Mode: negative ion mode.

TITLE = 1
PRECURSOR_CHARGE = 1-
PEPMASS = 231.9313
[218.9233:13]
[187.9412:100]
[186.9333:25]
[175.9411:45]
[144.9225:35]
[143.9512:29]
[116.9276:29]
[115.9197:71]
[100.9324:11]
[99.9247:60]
Likely inorganic or metal-containing ion. Confidence 0.80. It comes off at 18.2 min. CE 25.

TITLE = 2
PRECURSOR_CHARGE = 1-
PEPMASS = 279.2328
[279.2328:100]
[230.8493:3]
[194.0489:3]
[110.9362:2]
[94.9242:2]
The ion is C18H31O2-. Possibly formed in the source. It comes off at 18.2 min. CE 25.

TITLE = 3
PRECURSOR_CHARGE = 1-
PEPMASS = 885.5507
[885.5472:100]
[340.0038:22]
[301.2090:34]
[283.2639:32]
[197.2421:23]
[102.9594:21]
Tentative composition C47H82O13P-. Confidence 0.53. It comes off at 18.1 min. CE 25.
Peak formulas, by exact mass: m/z 102.9594 C2O3P-; m/z 283.2639 C18H35O2-; m/z 885.5472 C47H82O13P- (precursor)

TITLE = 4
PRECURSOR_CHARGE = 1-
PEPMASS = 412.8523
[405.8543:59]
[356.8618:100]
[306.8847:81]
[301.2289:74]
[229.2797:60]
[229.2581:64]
Likely inorganic or metal-containing ion. This scan alone may not settle the call. Confidence 0.78. It comes off at 18.2 min. CE 25.

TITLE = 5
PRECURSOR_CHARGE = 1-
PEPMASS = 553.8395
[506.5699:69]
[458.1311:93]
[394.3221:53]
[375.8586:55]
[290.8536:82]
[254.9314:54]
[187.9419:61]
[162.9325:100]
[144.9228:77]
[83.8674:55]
Likely inorganic or metal-containing ion. Confidence 0.65. It comes off at 18.1 min. CE 25.

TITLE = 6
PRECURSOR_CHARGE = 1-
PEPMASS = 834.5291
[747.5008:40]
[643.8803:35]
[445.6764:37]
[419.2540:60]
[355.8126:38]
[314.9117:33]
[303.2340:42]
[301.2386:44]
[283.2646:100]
The ion is C46H77NO10P-. It comes off at 18.2 min. CE 25.

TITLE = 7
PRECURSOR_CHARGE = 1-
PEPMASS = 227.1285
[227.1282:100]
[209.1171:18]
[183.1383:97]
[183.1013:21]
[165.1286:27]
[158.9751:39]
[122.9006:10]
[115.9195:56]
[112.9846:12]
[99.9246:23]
Tentatively the lipid FA 12:2;O2 (C12H20O4, [M-H]-). The spectrum may be mixed. It comes off at 18.1 min. CE 25.

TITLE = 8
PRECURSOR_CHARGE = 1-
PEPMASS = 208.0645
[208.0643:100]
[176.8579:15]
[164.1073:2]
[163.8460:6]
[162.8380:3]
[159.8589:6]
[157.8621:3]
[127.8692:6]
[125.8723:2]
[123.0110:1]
Likely inorganic or metal-containing ion. Confidence 0.80. It comes off at 18.1 min. CE 25.

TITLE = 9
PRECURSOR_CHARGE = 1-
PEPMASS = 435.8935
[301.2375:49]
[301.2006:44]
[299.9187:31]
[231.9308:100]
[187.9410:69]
Likely inorganic or metal-containing ion. Confidence 0.80. It comes off at 18.1 min. CE 25.

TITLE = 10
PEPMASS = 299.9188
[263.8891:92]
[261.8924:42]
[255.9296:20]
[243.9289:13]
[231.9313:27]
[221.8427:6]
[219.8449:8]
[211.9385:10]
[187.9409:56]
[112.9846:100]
Likely inorganic or metal-containing ion. Confidence 0.80. It comes off at 18.2 min. CE 25.

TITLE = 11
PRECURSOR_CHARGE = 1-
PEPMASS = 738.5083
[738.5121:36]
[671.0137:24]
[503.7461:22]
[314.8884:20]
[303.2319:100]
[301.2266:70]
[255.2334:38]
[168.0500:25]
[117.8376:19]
Ion C41H73NO8P-, likely [M-H]- of C41H74NO8P; structure open. Confidence 0.95. It comes off at 18.2 min. CE 25.
Peak formulas, by exact mass: m/z 255.2334 C16H31O2-; m/z 303.2319 C20H31O2-; m/z 738.5121 C41H73NO8P- (precursor)

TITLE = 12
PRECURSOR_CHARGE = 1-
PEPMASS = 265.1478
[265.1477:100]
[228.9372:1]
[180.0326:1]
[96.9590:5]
Tentative composition C12H25O4S-. It comes off at 18.2 min. CE 25.

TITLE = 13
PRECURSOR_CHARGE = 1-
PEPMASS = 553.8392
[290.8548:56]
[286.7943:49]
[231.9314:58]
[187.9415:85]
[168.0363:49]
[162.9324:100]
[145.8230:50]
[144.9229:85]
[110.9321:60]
Likely inorganic or metal-containing ion. Confidence 0.80. It comes off at 18.2 min. CE 25.

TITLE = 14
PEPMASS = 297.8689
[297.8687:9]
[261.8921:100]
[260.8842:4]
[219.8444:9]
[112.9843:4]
Likely inorganic or metal-containing ion. Confidence 0.80. It comes off at 18.2 min. CE 25.

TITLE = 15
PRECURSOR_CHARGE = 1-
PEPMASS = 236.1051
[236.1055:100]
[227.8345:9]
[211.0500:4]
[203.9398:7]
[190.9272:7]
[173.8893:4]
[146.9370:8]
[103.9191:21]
Likely inorganic or metal-containing ion. Confidence 0.80. The spectrum may be mixed. It comes off at 18.2 min. CE 25.

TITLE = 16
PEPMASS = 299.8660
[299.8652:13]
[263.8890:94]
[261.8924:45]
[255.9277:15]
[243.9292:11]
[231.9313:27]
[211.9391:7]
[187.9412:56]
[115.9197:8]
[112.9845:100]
Likely inorganic or metal-containing ion. Confidence 0.80. The spectrum may be mixed. It comes off at 18.2 min. CE 25.

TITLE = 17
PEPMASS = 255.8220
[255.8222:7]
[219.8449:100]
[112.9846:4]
Likely inorganic or metal-containing ion. This scan alone may not settle the call. Confidence 0.78. It comes off at 18.1 min. CE 25.

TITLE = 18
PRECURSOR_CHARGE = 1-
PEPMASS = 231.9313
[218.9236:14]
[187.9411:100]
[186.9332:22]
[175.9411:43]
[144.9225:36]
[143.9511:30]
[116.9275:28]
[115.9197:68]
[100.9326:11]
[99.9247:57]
Likely inorganic or metal-containing ion. Confidence 0.80. It comes off at 18.1 min. CE 25.

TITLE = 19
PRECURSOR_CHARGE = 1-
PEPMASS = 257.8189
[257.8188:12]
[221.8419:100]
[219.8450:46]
Likely inorganic or metal-containing ion. Confidence 0.80. It comes off at 18.2 min. CE 25.

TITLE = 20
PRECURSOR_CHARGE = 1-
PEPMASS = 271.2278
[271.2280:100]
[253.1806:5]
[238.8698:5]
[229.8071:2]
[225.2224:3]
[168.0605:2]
The ion is C16H31O3-. This scan alone may not settle the call. It comes off at 18.2 min. CE 25.

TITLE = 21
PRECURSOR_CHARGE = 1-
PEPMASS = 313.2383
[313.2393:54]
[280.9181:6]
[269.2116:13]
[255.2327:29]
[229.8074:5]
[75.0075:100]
Ion C18H33O4-, likely [M-H]- of C18H34O4; structure open. It comes off at 18.1 min. CE 25.

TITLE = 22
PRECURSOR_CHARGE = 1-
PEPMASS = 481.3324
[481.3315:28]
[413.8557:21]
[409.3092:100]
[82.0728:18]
Tentative composition C31H45O4-. It comes off at 18.2 min. CE 25.

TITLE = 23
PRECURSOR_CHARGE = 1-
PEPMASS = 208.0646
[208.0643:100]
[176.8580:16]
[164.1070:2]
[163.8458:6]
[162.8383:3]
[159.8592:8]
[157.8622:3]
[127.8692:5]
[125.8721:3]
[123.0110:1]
Likely inorganic or metal-containing ion. Confidence 0.80. It comes off at 18.2 min. CE 25.

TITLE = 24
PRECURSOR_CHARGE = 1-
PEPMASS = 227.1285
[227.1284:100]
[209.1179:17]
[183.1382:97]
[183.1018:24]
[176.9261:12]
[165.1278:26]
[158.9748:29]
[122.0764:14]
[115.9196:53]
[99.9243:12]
Tentatively the lipid FA 12:2;O2 (C12H20O4, [M-H]-). It comes off at 18.2 min. CE 25.

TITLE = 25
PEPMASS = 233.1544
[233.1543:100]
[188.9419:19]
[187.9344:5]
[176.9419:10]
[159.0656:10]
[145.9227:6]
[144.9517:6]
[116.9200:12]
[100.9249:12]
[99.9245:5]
Likely inorganic or metal-containing ion. This scan alone may not settle the call. Confidence 0.78. It comes off at 18.1 min. CE 25.

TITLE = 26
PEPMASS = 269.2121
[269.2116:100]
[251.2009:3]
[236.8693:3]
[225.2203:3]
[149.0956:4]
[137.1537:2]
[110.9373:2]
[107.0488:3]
Tentative composition C16H29O3-. This scan alone may not settle the call. It comes off at 18.2 min. CE 25.

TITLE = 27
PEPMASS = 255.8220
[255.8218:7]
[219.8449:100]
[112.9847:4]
Likely inorganic or metal-containing ion. This scan alone may not settle the call. Confidence 0.78. It comes off at 18.2 min. CE 25.

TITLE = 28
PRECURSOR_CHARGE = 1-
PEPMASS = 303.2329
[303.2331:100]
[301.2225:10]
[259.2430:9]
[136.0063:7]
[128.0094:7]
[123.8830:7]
Tentative composition C20H31O2-. Possibly formed in the source. It comes off at 18.3 min. CE 25.

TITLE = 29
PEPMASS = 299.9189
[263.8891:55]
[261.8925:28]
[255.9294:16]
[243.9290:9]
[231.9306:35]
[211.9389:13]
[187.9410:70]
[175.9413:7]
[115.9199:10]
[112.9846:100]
Likely inorganic or metal-containing ion. Confidence 0.80. It comes off at 18.1 min. CE 25.

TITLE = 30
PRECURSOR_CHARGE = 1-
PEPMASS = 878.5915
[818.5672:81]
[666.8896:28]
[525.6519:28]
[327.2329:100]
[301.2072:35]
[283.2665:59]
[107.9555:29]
The ion is C49H85NO10P-. This scan alone may not settle the call. It comes off at 18.3 min. CE 25.

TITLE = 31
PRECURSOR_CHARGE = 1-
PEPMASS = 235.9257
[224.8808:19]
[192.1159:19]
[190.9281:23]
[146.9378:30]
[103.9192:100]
Likely inorganic or metal-containing ion. Confidence 0.65. The spectrum may be mixed. It comes off at 18.3 min. CE 25.

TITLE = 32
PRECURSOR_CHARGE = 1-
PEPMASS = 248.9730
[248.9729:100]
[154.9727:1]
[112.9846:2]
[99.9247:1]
Likely inorganic or metal-containing ion. This scan alone may not settle the call. Confidence 0.78. It comes off at 18.1 min. CE 25.

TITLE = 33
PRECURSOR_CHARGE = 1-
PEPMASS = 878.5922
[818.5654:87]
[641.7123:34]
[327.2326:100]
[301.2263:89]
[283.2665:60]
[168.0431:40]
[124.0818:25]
Ion C49H85NO10P-, likely [M+HCOO]- of C48H84NO8P; structure open. This scan alone may not settle the call. Confidence 0.93. It comes off at 18.1 min. CE 25.
Peak formulas, by exact mass: m/z 168.0431 C4H11NO4P-; m/z 327.2326 C22H31O2-

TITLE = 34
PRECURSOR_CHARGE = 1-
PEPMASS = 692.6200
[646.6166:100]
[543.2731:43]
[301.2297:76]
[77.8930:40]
Tentative composition C43H82NO5-. Some main peaks are unassigned, so the spectrum may be mixed. It comes off at 18.1 min. CE 25.

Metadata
Organism: Mus musculus
MS platform: Thermo Q Exactive Plus Orbitrap
Preparation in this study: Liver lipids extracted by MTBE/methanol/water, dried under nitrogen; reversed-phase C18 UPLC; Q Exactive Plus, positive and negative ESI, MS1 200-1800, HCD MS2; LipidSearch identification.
Run details: treatment: 24 h fasting then N-acetylcysteine; genotype: wild type; material: liver; time: 3 h NAC; method: negative mode, reversed phase C18
Dataset: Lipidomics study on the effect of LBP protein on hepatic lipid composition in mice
